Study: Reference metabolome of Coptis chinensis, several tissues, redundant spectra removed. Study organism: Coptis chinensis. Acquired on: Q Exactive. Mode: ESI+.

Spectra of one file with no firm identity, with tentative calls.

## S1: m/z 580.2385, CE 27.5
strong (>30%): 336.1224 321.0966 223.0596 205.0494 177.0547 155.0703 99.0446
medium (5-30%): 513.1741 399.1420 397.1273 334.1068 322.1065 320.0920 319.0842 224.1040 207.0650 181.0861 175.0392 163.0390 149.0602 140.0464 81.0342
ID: Ion formula probably C28H38NO12+. Confidence 0.84.
Peak formulas, by exact mass: 513.1741 C27H29O10+ (loss of CH9NO2) | 321.0966 C16H17O7+ | 319.0842 C19H13NO4+• | 224.1040 C12H16O4+• | 223.0596 C11H11O5+ | 207.0650 C11H11O4+ | 205.0494 C11H9O4+ | 181.0861 C10H13O3+ | 177.0547 C10H9O3+ | 175.0392 C10H7O3+ | 163.0390 C9H7O3+ | 155.0703 C8H11O3+ | 149.0602 C9H9O2+ | 140.0464 C7H8O3+• | 99.0446 C5H7O2+ | 81.0342 C5H5O+

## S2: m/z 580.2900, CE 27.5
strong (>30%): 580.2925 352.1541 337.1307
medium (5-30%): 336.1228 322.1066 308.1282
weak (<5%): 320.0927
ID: Ranked ion formulas (unconfirmed): C33H42NO8+ 0.75. Top candidate: [M+H]+ of C33H41NO8. If C33H42NO8+: main product ions: 352.1541 C21H22NO4+, 336.1228 C20H18NO4+, 322.1066 C19H16NO4+, 308.1282 C19H18NO3+.

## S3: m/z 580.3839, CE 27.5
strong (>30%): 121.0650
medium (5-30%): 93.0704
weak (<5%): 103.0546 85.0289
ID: Ion formula probably C32H54NO8+. Confidence 0.87.
Peak formulas, by exact mass: 121.0650 C8H9O+ | 93.0704 C7H9+ | 85.0289 C4H5O2+

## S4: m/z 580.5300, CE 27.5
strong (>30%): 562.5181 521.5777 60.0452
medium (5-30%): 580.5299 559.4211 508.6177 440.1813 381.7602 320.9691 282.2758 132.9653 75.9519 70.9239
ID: C36H70NO4+; most likely C36H69NO4 as [M+H]+. No structure assigned. Some main peaks are unassigned, so the spectrum may be mixed.

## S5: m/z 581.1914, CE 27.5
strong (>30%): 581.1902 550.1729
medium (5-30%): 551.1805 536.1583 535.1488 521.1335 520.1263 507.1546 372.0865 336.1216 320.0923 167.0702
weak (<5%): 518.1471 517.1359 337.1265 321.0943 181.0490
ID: Neutral losses: CH2O to 551.1805, C2H6O to 535.1488.

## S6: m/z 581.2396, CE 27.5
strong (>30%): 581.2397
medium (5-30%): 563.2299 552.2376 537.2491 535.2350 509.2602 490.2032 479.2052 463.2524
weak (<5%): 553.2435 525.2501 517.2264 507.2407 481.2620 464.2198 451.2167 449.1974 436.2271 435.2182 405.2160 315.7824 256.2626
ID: Ion formula probably C33H33N4O6+. Confidence 0.76.
Peak formulas, by exact mass: 581.2397 C33H33N4O6+ precursor | 563.2299 C33H31N4O5+ (loss of H2O) | 553.2435 C32H33N4O5+ (loss of CO) | 552.2376 C32H32N4O5+• | 537.2491 C32H33N4O4+ (loss of CO2) | 535.2350 C32H31N4O4+ (loss of CH2O2) | 525.2501 C31H33N4O4+ (loss of C2O2) | 490.2032 C32H28NO4+ (loss of CH5N3O2) | 481.2620 C30H33N4O2+ (loss of C3O4) | 479.2052 C26H29N3O6+• | 463.2524 C32H33NO2+• | 449.1974 C28H25N4O2+ (loss of C5H8O4) | 436.2271 C30H30NO2+ (loss of C3H3N3O4) | 405.2160 C25H29N2O3+ (loss of C8H4N2O3)

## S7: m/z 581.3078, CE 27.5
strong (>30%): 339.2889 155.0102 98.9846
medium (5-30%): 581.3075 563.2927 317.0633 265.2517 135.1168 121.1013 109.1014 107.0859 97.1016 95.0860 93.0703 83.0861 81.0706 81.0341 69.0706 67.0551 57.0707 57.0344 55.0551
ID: A weak lead: LPI 18:1, C27H51O12P, [M+H-H2O]+. Confidence 0.54.
Peak formulas, by exact mass: 581.3075 C27H50O11P+ precursor | 339.2889 C21H39O3+ | 317.0633 C9H18O10P+ | 265.2517 C18H33O+ | 155.0102 C3H8O5P+ | 135.1168 C10H15+ | 121.1013 C9H13+ | 109.1014 C8H13+ | 107.0859 C8H11+ | 98.9846 H4O4P+ | 97.1016 C7H13+ | 95.0860 C7H11+ | 93.0703 C7H9+ | 83.0861 C6H11+ | 81.0706 C6H9+ | 81.0341 C5H5O+ | 69.0706 C5H9+ | 67.0551 C5H7+ | 57.0707 C4H9+ | 57.0344 C3H5O+ | 55.0551 C4H7+

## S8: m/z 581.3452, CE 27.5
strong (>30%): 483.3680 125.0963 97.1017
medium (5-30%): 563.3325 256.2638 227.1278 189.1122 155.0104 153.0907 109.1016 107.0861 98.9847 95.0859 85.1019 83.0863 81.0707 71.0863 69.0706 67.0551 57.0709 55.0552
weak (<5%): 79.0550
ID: Probably PA 25:1;O2, C28H53O10P, as [M+H]+. Confidence 0.83.
Peak formulas, by exact mass: 563.3325 C28H52O9P+ (loss of H2O) | 483.3680 C28H51O6+ (loss of H3PO4) | 227.1278 C12H19O4+ | 189.1122 C9H17O4+ | 155.0104 C3H8O5P+ | 153.0907 C9H13O2+ | 125.0963 C8H13O+ | 109.1016 C8H13+ | 107.0861 C8H11+ | 98.9847 H4O4P+ | 97.1017 C7H13+ | 95.0859 C7H11+ | 85.1019 C6H13+ | 83.0863 C6H11+ | 81.0707 C6H9+ | 71.0863 C5H11+ | 69.0706 C5H9+ | 67.0551 C5H7+ | 57.0709 C4H9+ | 55.0552 C4H7+

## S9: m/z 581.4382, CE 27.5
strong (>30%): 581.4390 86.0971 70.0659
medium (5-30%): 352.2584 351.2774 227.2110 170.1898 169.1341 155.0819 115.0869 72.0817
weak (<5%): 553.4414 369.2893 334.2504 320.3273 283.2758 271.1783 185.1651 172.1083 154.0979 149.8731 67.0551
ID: Small ions: 172.1083 C7H14N3O2+, 170.1898 C11H24N+, 169.1341 C9H17N2O+, 155.0819 C7H11N2O2+, 154.0979 C7H12N3O+, 115.0869 C5H11N2O+, 86.0971 C5H12N+. Often a marker: 86.0971 (leucine or isoleucine immonium); isomers are possible.

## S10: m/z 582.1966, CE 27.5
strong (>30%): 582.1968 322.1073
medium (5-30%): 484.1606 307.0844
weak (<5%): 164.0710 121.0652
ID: Ranked ion formulas (unconfirmed): C30H32NO11+ 0.71. If C30H32NO11+: peaks explained: 484.1606 C25H26NO9+, 322.1073 C19H16NO4+.

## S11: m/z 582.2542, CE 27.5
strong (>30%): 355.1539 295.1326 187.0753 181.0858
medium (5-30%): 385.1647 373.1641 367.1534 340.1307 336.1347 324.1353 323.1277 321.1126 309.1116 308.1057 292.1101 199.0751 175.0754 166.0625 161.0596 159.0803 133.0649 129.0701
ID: Tentatively Woorenoside I, COc1cc(C2Oc3c(OC)cc(C=CCOC4OC(CO)C(O)C(O)C4O)cc3C2CO)cc(OC)c1OC or a related isomer (C28H36O12, [M+NH4]+). Likely class: 2-arylbenzofuran flavonoids. Confidence 0.51.
Structure candidates for C28H36O12 [M+NH4]+, most likely first: Woorenoside I, COc1cc(C2Oc3c(OC)cc(C=CCOC4OC(CO)C(O)C(O)C4O)cc3C2CO)cc(OC)c1OC: 38% | COc1cc(C2Oc3c(OC)cc(C=CCO)cc3C2COC2OC(CO)C(O)C(O)C2O)cc(OC)c1OC (in silico): 6% | other: 56%
Peak formulas, by exact mass: 385.1647 C22H25O6+ (loss of C6H15NO6) | 373.1641 C21H25O6+ | 355.1539 C21H23O5+ | 324.1353 C20H20O4+• | 309.1116 C19H17O4+ | 295.1326 C19H19O3+ | 199.0751 C13H11O2+ | 187.0753 C12H11O2+ | 181.0858 C10H13O3+ | 175.0754 C11H11O2+ | 166.0625 C9H10O3+• | 161.0596 C10H9O2+ | 159.0803 C11H11O+ | 133.0649 C9H9O+ | 129.0701 C10H9+

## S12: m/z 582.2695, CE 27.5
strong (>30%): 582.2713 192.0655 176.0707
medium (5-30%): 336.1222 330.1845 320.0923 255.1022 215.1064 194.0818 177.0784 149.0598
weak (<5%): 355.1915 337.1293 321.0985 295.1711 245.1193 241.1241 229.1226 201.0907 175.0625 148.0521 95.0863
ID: Ranked ion formulas (unconfirmed): C32H40NO9+ 0.65. If C32H40NO9+: assigned ions: 355.1915 C22H27O4+, 337.1293 C17H21O7+, 336.1222 C20H18NO4+, 330.1845 C23H24NO+, 320.0923 C19H14NO4+, 255.1022 C16H15O3+, 229.1226 C15H17O2+, 215.1064 C14H15O2+, 201.0907 C13H13O2+, 194.0818 C10H12NO3+, 192.0655 C10H10NO3+, 176.0707 C10H10NO2+, 149.0598 C9H9O2+.

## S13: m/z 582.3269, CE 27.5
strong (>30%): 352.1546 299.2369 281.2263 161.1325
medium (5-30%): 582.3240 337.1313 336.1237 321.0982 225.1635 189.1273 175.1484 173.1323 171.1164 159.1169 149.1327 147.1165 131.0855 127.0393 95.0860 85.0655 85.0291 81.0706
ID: Ion formula probably C30H48NO10+. Confidence 0.63.
Peak formulas, by exact mass: 582.3240 C30H48NO10+ precursor | 321.0982 C16H17O7+ | 299.2369 C21H31O+ | 281.2263 C21H29+ | 225.1635 C17H21+ | 189.1273 C13H17O+ | 175.1484 C13H19+ | 173.1323 C13H17+ | 171.1164 C13H15+ | 161.1325 C12H17+ | 159.1169 C12H15+ | 149.1327 C11H17+ | 147.1165 C11H15+ | 131.0855 C10H11+ | 127.0393 C6H7O3+ | 95.0860 C7H11+ | 85.0655 C5H9O+ | 85.0291 C4H5O2+ | 81.0706 C6H9+

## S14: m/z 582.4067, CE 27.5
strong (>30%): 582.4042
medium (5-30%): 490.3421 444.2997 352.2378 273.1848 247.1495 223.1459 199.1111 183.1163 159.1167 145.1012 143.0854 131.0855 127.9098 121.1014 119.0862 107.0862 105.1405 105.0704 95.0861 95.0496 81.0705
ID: Small ions: 159.1167 C12H15+, 145.1012 C11H13+, 143.0854 C11H11+, 131.0855 C10H11+, 121.1014 C9H13+, 119.0862 C9H11+, 107.0862 C8H11+, 105.0704 C8H9+, 95.0861 C7H11+, 95.0496 C6H7O+, 81.0705 C6H9+.

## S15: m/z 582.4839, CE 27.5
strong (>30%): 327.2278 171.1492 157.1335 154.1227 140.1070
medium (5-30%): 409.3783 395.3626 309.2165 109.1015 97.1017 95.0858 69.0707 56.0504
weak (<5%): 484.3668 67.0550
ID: Small ions: 171.1492 C9H19N2O+, 157.1335 C8H17N2O+, 154.1227 C9H16NO+, 140.1070 C8H14NO+, 109.1015 C8H13+, 97.1017 C7H13+, 95.0858 C7H11+. Ranked ion formulas (unconfirmed): C33H64N3O5+ 0.18.

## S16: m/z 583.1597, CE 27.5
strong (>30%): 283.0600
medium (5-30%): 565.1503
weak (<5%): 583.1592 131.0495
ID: Ion formula probably C33H27O10+. Confidence 0.85.
Peak formulas, by exact mass: 583.1592 C33H27O10+ precursor | 565.1503 C33H25O9+ (loss of H2O) | 283.0600 C16H11O5+

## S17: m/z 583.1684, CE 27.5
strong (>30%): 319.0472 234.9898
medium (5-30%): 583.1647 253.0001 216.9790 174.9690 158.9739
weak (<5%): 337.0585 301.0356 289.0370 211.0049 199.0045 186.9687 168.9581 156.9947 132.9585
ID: Ranked ion formulas (unconfirmed): C21H38NaO13P2+ 0.15.

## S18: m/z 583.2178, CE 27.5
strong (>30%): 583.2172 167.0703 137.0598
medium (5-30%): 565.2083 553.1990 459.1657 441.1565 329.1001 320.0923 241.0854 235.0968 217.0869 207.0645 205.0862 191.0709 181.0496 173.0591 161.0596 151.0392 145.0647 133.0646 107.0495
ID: C31H35O11+; most likely C31H34O11 as [M+H]+. No structure assigned. Confidence 0.86.
Peak formulas, by exact mass: 583.2172 C31H35O11+ precursor | 565.2083 C31H33O10+ (loss of H2O) | 459.1657 C24H27O9+ (loss of C7H8O2) | 441.1565 C24H25O8+ (loss of C7H10O3) | 241.0854 C15H13O3+ | 235.0968 C13H15O4+ | 217.0869 C13H13O3+ | 207.0645 C11H11O4+ | 205.0862 C12H13O3+ | 191.0709 C11H11O3+ | 181.0496 C9H9O4+ | 173.0591 C11H9O2+ | 167.0703 C9H11O3+ | 161.0596 C10H9O2+ | 151.0392 C8H7O3+ | 145.0647 C10H9O+ | 137.0598 C8H9O2+ | 133.0646 C9H9O+ | 107.0495 C7H7O+

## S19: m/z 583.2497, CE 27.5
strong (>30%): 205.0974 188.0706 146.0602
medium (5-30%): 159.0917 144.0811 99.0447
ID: Small ions: 159.0917 C10H11N2+, 144.0811 C10H10N+, 99.0447 C5H7O2+. Ranked ion formulas (unconfirmed): C27H39N2O12+ 0.49.

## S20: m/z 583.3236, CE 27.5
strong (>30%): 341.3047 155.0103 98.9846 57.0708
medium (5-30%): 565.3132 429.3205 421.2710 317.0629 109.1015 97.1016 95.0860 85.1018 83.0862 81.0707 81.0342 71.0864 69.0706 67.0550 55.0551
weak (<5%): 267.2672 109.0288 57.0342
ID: Probably LPI 18:0, C27H53O12P, as [M+H-H2O]+. Confidence 0.85.
Peak formulas, by exact mass: 565.3132 C27H50O10P+ (loss of H2O) | 429.3205 C24H45O6+ (loss of C3H7O5P) | 421.2710 C21H42O6P+ (loss of C6H10O5) | 341.3047 C21H41O3+ | 317.0629 C9H18O10P+ | 155.0103 C3H8O5P+ | 109.1015 C8H13+ | 98.9846 H4O4P+ | 97.1016 C7H13+ | 95.0860 C7H11+ | 85.1018 C6H13+ | 83.0862 C6H11+ | 81.0707 C6H9+ | 81.0342 C5H5O+ | 71.0864 C5H11+ | 69.0706 C5H9+ | 67.0550 C5H7+ | 57.0708 C4H9+ | 57.0342 C3H5O+ | 55.0551 C4H7+

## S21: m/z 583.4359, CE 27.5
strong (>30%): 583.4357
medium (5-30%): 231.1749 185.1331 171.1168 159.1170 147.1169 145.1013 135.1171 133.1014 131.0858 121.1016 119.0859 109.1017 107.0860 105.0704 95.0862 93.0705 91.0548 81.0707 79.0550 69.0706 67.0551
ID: Ion formula probably C37H59O5+.
Peak formulas, by exact mass: 583.4357 C37H59O5+ precursor | 231.1749 C16H23O+ | 185.1331 C14H17+ | 171.1168 C13H15+ | 159.1170 C12H15+ | 147.1169 C11H15+ | 145.1013 C11H13+ | 135.1171 C10H15+ | 133.1014 C10H13+ | 131.0858 C10H11+ | 121.1016 C9H13+ | 119.0859 C9H11+ | 109.1017 C8H13+ | 107.0860 C8H11+ | 105.0704 C8H9+ | 95.0862 C7H11+ | 93.0705 C7H9+ | 91.0548 C7H7+ | 81.0707 C6H9+ | 79.0550 C6H7+ | 69.0706 C5H9+ | 67.0551 C5H7+

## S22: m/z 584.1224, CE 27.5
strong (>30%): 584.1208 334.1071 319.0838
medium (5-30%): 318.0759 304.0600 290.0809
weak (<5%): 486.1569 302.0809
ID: Ranked ion formulas (unconfirmed): C28H26NO11S+ 0.57. Top candidate: [M+H]+ of C28H25NO11S. If C28H26NO11S+: fragments: 334.1071 C20H16NO4+, 318.0759 C19H12NO4+, 304.0600 C18H10NO4+, 290.0809 C18H12NO3+.
